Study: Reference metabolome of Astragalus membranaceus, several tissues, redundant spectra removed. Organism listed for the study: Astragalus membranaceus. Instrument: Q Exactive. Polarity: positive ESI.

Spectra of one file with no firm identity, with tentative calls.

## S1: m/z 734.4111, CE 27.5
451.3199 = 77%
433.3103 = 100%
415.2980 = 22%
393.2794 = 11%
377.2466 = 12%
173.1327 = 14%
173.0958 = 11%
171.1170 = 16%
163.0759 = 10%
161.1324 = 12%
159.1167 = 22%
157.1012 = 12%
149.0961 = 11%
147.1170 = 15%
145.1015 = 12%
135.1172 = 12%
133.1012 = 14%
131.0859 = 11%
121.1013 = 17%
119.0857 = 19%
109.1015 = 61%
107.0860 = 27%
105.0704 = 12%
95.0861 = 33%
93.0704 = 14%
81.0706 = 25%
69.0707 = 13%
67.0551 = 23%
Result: C39H60NO12+; most likely C39H56O12 as [M+NH4]+. No structure assigned.

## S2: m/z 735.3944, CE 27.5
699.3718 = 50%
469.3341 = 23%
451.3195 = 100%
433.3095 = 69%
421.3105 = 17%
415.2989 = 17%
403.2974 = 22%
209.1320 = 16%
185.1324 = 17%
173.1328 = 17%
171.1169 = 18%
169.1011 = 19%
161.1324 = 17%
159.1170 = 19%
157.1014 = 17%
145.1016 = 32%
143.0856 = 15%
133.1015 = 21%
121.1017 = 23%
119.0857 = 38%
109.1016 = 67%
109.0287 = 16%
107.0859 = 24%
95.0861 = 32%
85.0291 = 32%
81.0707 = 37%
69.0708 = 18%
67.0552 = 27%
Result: C39H59O13+; most likely C39H58O13 as [M+H]+. No structure assigned.

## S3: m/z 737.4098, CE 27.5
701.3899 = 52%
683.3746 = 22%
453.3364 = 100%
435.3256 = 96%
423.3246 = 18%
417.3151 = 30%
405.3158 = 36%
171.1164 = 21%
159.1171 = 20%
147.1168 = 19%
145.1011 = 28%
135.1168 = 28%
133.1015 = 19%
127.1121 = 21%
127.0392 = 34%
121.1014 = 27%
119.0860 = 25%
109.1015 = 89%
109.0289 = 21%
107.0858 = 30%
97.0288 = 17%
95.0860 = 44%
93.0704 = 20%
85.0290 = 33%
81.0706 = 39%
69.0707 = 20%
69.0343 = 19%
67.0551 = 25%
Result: C39H61O13+; most likely C39H60O13 as [M+H]+. No structure assigned.
